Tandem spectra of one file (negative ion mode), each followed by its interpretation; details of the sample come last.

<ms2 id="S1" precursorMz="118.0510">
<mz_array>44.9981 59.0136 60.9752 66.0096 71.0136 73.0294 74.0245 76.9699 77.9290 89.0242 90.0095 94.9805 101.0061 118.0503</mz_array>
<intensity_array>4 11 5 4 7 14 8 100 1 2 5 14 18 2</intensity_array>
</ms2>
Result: Tentative composition C4H8NO3-. Much of the strong signal is not assigned to this ion. The spectrum may be mixed. tR 3.8 min. CE 30.

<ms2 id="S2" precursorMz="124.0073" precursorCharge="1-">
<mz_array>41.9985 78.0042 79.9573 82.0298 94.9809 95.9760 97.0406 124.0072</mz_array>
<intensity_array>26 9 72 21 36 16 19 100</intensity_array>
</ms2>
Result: No formula scored well. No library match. The spectrum may be mixed. tR 3.8 min. CE 30.

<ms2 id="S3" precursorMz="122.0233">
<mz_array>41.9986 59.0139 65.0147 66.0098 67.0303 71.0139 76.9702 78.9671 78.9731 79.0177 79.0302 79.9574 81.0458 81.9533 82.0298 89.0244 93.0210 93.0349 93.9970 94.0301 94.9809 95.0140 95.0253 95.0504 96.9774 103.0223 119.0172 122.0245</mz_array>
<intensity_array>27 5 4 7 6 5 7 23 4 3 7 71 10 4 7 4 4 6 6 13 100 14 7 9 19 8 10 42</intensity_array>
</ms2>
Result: Likely inorganic or metal-containing ion. A better scan would help confirm this. (p = 0.78) The spectrum may be mixed. tR 3.8 min. CE 30.

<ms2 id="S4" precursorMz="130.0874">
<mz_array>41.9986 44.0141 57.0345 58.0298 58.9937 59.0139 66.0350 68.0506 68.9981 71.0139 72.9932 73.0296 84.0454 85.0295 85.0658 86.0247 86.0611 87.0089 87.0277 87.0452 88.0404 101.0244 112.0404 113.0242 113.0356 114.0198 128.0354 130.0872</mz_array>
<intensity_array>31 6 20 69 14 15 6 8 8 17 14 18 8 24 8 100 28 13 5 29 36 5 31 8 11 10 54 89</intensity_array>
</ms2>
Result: Mass differences fit C3H6 to 88.0404. Small ions: 88.0404 C3H6NO2-, 87.0452 C4H7O2-, 86.0611 C4H8NO-, 86.0247 C3H4NO2-, 85.0658 C5H9O-, 85.0295 C4H5O2-, 84.0454 C4H6NO-, 73.0296 C3H5O2-, 71.0139 C3H3O2-, 68.0506 C4H6N-, 59.0139 C2H3O2-, 58.0298 C2H4NO-, 57.0345 C3H5O-. No formula scored well. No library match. The spectrum may be mixed. tR 3.8 min. CE 30.

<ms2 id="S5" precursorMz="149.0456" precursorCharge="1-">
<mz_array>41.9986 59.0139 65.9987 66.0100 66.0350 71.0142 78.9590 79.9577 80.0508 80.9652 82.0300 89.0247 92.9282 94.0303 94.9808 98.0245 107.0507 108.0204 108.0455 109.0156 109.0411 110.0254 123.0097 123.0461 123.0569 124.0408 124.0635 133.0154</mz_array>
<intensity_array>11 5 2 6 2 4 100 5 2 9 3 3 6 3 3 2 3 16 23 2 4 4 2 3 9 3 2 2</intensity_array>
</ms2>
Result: Tentative composition C5H9O5-. Much of the strong signal is not assigned to this ion. tR 3.8 min. CE 30.

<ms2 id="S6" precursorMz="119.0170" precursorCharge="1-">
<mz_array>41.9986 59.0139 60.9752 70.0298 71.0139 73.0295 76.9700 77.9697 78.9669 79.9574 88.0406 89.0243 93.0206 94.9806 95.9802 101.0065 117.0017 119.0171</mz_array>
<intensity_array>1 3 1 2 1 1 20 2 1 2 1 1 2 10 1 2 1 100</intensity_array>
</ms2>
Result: Mass differences fit C3H6 to 76.9700. Small ions: 73.0295 C3H5O2-, 59.0139 C2H3O2-. No formula scored well. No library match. tR 3.8 min. CE 30.

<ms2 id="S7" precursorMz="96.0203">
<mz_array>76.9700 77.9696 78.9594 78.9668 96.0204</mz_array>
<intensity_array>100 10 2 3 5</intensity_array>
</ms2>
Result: Tentative composition C3H2N3O-. Another ion of the same compound would help confirm this. Much of the strong signal is not assigned to this ion. The spectrum may be mixed. tR 3.8 min. CE 30.

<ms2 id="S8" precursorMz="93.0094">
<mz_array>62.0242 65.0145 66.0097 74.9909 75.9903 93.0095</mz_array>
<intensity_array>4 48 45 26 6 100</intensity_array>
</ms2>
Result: Ion C4HN2O-, likely [M-H]- of C4H2N2O; structure open. The spectrum may be mixed. tR 3.8 min. CE 30.

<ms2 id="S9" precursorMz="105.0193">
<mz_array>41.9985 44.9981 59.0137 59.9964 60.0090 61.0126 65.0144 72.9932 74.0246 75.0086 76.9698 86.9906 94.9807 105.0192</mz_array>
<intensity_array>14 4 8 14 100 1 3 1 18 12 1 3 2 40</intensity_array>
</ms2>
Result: Composition C3H5O4-; not identified further. Much of the strong signal is not assigned to this ion. tR 3.8 min. CE 30.

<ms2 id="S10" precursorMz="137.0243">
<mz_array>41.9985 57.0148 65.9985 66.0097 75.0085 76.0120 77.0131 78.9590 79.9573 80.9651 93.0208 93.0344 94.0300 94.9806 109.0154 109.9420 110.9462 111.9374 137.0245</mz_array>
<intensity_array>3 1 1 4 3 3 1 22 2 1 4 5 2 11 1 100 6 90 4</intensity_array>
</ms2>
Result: Ion C7H5O3-, likely [M-H]- of C7H6O3; structure open. The spectrum may be mixed. tR 3.8 min. CE 30.

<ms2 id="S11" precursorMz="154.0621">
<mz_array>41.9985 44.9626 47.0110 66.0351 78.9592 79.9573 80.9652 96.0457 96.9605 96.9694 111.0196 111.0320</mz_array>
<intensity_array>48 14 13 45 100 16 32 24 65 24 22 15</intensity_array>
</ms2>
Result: Composition C6H8N3O2-; not identified further. The spectrum may be mixed. tR 3.8 min. CE 30.

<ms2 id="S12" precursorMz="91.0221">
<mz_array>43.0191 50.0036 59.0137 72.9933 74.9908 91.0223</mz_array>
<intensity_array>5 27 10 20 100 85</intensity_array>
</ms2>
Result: Small ions: 43.0191 C2H3O-. No formula scored well. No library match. The spectrum may be mixed. tR 3.8 min. CE 30.

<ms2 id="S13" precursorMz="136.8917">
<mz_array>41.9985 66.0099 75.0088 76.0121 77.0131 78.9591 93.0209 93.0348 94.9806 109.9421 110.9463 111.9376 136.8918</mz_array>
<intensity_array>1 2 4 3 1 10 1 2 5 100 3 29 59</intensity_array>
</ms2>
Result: Likely inorganic or metal-containing ion. (p = 0.80) The spectrum may be mixed. tR 3.8 min. CE 30.

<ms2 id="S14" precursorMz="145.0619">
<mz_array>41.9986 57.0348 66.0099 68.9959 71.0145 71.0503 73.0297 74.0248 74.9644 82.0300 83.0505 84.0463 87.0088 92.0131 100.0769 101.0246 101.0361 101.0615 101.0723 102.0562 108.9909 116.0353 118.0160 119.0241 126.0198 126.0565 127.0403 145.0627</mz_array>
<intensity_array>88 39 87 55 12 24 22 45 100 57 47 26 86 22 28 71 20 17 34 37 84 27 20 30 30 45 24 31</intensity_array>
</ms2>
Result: Composition C5H9N2O3-; not identified further. The spectrum may be mixed. tR 3.7 min. CE 30.

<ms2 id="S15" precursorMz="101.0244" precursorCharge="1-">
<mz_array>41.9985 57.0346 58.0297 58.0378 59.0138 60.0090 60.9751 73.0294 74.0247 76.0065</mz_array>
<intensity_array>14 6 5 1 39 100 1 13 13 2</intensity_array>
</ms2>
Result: Composition C4H5O3-; not identified further. Much of the strong signal is not assigned to this ion. tR 3.8 min. CE 30.

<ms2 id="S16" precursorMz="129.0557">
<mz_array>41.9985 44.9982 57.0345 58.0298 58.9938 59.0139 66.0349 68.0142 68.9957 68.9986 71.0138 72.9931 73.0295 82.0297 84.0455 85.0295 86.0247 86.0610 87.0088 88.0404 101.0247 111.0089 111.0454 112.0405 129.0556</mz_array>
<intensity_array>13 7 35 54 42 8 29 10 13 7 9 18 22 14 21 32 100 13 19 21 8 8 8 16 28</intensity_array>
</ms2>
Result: Composition C6H9O3-; not identified further. The spectrum may be mixed. tR 3.8 min. CE 30.

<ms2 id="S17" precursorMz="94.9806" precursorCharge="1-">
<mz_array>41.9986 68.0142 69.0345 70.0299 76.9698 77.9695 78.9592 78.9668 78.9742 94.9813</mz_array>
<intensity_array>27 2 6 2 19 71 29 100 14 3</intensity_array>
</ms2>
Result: Likely inorganic or metal-containing ion. (p = 0.80). tR 3.8 min. CE 30.

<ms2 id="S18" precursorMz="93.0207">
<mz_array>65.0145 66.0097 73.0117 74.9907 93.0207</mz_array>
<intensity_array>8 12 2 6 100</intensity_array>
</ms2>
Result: Ion C3HN4-, likely [M-H]- of C3H2N4; structure open. tR 3.8 min. CE 30.

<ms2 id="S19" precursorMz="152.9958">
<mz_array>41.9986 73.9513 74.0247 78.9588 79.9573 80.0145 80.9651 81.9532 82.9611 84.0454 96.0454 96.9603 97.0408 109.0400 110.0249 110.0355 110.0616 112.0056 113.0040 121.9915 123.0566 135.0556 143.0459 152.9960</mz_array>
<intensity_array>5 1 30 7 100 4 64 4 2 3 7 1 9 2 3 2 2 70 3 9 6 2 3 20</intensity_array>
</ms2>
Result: Small ions: 74.0247 C2H4NO2-. Commonly read as 74.0247 (glycinate), though other structures fit. No formula scored well. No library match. The spectrum may be mixed. tR 3.8 min. CE 30.

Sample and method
Instrument: Thermo Orbitrap Exploris 120
Run type: pooled QC
Sample: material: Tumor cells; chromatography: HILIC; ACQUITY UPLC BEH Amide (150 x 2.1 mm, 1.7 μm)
Title: Comparative Untargeted Metabolomics of TIGAR-Knockout and Control HT29 CL.16E Cells
